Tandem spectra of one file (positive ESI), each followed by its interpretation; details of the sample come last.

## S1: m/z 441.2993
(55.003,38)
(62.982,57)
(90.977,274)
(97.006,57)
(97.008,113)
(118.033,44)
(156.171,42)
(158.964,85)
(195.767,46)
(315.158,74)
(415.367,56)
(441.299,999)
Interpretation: The ion is C26H42NaO4+. Elutes at 8.0 min. Collision energy 27.5.

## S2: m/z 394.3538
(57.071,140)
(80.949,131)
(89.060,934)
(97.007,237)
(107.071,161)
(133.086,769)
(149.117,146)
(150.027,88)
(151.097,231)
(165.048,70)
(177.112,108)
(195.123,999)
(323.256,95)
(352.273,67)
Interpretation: By mass alone: 151.097 C6H15O4+, 149.117 C7H17O3+, 133.086 C6H13O3+, 107.071 C4H11O3+, 89.060 C4H9O2+. No confident formula. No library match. Elutes at 8.0 min. Collision energy 27.5.

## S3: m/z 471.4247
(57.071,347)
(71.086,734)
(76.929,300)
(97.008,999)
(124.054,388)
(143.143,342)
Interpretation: The ion is C28H56NO4+. The selected precursor is its M+1 isotope peak. Elutes at 8.1 min. Collision energy 27.5.

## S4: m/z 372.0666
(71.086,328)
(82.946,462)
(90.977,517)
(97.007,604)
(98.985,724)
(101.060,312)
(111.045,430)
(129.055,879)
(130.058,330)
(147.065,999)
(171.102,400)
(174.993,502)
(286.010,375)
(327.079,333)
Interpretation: By mass alone: 171.102 C9H15O3+, 147.065 C6H11O4+, 129.055 C6H9O3+, 111.045 C6H7O2+, 101.060 C5H9O2+. Formula candidates: C15H19NO6PS+ 0.11. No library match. The spectrum may be mixed. Elutes at 8.0 min. Collision energy 27.5.

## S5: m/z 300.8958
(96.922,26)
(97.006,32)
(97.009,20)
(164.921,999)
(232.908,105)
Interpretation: Reads as inorganic or metal-containing ion. The spectrum may be mixed. Elutes at 8.0 min. Collision energy 27.5.

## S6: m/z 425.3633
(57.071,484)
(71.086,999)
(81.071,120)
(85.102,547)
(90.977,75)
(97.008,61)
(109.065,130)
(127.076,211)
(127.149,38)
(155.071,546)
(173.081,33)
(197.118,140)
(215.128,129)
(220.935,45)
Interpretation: Likely DINCH, CC(C)CCCCCCOC(=O)C1CCCCC1C(=O)OCCCCCCC(C)C (C26H48O4, [M+H]+). Likely class: Fatty Acyls. Elutes at 8.0 min. Collision energy 27.5.
Fragment ions: 57.071 = C4H9+ (piece *CC(C)C); 71.086 = C5H11+ (piece *CCC(C)C); 81.071 = C6H9+; 85.102 = C6H13+ (piece *CCCC(C)C); 109.065 = C7H9O+; 127.076 = C7H11O2+; 155.071 = C8H11O3+; 197.118 = C11H17O3+; 215.128 = C11H19O4+
Possible structures for C26H48O4 [M+H]+ (probability): DINCH, CC(C)CCCCCCOC(=O)C1CCCCC1C(=O)OCCCCCCC(C)C (81%); other (19%)

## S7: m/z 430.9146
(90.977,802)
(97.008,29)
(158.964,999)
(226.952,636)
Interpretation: Reads as salt cluster ion (C6H6O12Na7+). Elutes at 8.1 min. Collision energy 27.5.

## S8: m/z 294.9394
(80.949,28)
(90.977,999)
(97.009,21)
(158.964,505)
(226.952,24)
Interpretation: Reads as inorganic or metal-containing ion. Elutes at 8.1 min. Collision energy 27.5.

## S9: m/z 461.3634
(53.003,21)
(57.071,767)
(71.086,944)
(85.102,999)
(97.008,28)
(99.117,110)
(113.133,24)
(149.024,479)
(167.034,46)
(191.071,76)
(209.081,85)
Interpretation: [M+H]+ of C29H48O4; a weak lead is CC(C)CCCCCCCCOC(=O)c1ccccc1C(=O)OCCCCCCCC(C)C or something close to it. Likely class: Benzene and substituted derivatives. Elutes at 8.1 min. Collision energy 27.5.
Fragment ions: 57.071 = C4H9+; 71.086 = C5H11+; 85.102 = C6H13+; 99.117 = C7H15+; 149.024 = C8H5O3+; 167.034 = C8H7O4+; 191.071 = C11H11O3+; 209.081 = C11H13O4+
Possible structures for C29H48O4 [M+H]+ (probability): CC(C)CCCCCCCCOC(=O)c1ccccc1C(=O)OCCCCCCCC(C)C (16%); 1-O-decyl 2-O-undecyl benzene-1,2-dicarboxylate, CCCCCCCCCCCOC(=O)c1ccccc1C(=O)OCCCCCCCCCC (8%); CC(C)CCCCCCCCCCOC(=O)c1ccccc1C(=O)OCCCCCC(C)C (5%); 1-O-decyl 2-O-(9-methyldecyl) benzene-1,2-dicarboxylate, CCCCCCCCCCOC(=O)c1ccccc1C(=O)OCCCCCCCCC(C)C (4%); 2-O-(8-methylnonyl) 1-O-undecyl benzene-1,2-dicarboxylate, CCCCCCCCCCCOC(=O)c1ccccc1C(=O)OCCCCCCCC(C)C (3%); other (64%)

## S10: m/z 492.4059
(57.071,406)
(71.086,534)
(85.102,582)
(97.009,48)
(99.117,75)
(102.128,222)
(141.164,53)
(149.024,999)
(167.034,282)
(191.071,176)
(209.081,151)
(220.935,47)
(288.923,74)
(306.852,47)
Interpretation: Ion formula probably C30H54NO4+. Likely class: Benzene and substituted derivatives. Elutes at 8.0 min. Collision energy 27.5.
Fragment ions: 57.071 = C4H9+; 71.086 = C5H11+; 85.102 = C6H13+; 99.117 = C7H15+; 141.164 = C10H21+; 149.024 = C8H5O3+; 167.034 = C8H7O4+; 191.071 = C11H11O3+; 209.081 = C11H13O4+

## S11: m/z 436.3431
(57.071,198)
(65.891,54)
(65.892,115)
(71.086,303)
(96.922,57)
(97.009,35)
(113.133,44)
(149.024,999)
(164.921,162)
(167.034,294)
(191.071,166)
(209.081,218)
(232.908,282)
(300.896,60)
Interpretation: [M+NH4]+ of C26H42O4; a weak lead is Diisononyl phthalate, CC(C)CCCCCCOC(=O)c1ccccc1C(=O)OCCCCCCC(C)C or something close to it. Likely class: Benzene and substituted derivatives. Elutes at 8.0 min. Collision energy 27.5.
Fragment ions: 57.071 = C4H9+; 71.086 = C5H11+; 113.133 = C8H17+; 149.024 = C8H5O3+; 167.034 = C8H7O4+; 191.071 = C11H11O3+; 209.081 = C11H13O4+
Possible structures for C26H42O4 [M+NH4]+ (probability): Diisononyl phthalate, CC(C)CCCCCCOC(=O)c1ccccc1C(=O)OCCCCCCC(C)C (27%); 3-O-pentadecyl 1-O-propyl benzene-1,3-dicarboxylate, CCCCCCCCCCCCCCCOC(=O)c1cccc(C(=O)OCCC)c1 (3%); Dinonyl phthalate, CCCCCCCCCOC(=O)c1ccccc1C(=O)OCCCCCCCCC (3%); Octyl decyl phthalate, CCCCCCCCCCOC(=O)c1ccccc1C(=O)OCCCCCCCC (3%); other (64%)

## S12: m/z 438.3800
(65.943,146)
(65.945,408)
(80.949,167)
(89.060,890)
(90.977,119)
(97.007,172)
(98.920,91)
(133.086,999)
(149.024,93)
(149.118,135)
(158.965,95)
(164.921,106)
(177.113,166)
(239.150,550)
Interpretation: C23H52NO6+; most likely C23H48O6 as [M+NH4]+. No structure assigned. Likely class: Organooxygen compounds. Elutes at 8.0 min. Collision energy 27.5.
Fragment ions: 149.118 = C7H17O3+; 239.150 = C10H23O6+ (C13H29N lost)
Possible structures for C23H48O6 [M+NH4]+ (probability): 2-[2-[2-[2-(2-tridecoxyethoxy)ethoxy]ethoxy]ethoxy]ethanol, CCCCCCCCCCCCCOCCOCCOCCOCCOCCO (20%); CCCCCCCCCCCC(C)OCCOCCOCCOCCOCCO (in silico) (8%); other (72%)

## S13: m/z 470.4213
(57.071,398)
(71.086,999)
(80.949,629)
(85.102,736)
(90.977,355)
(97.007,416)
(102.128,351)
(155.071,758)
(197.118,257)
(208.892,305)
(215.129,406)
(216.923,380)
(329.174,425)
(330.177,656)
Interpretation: The ion is C28H56NO4+. Elutes at 8.1 min. Collision energy 27.5.

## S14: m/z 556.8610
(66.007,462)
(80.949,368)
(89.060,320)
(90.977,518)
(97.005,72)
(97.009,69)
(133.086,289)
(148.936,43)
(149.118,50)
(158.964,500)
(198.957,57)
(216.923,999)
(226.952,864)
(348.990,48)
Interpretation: Reads as inorganic or metal-containing ion. Elutes at 8.0 min. Collision energy 27.5.

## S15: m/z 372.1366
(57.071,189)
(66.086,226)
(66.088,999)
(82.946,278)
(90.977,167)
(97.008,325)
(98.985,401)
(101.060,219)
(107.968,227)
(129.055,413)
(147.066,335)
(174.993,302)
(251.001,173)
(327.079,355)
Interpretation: Mass differences fit C2H7N to 327.079. By mass alone: 147.066 C6H11O4+, 129.055 C6H9O3+, 101.060 C5H9O2+. No confident formula. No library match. The spectrum may be mixed. Elutes at 8.0 min. Collision energy 27.5.

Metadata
Species: Homo sapiens
Mass spectrometer: Thermo Q Exactive Orbitrap
This injection: strain: TERT-hWA; extract: hexane phase; time: day 0; method: hexane phase; reversed phase C18; positive mode; material: Adipocyte spheroids; treatment: adipogenic differentiation cocktail
Project: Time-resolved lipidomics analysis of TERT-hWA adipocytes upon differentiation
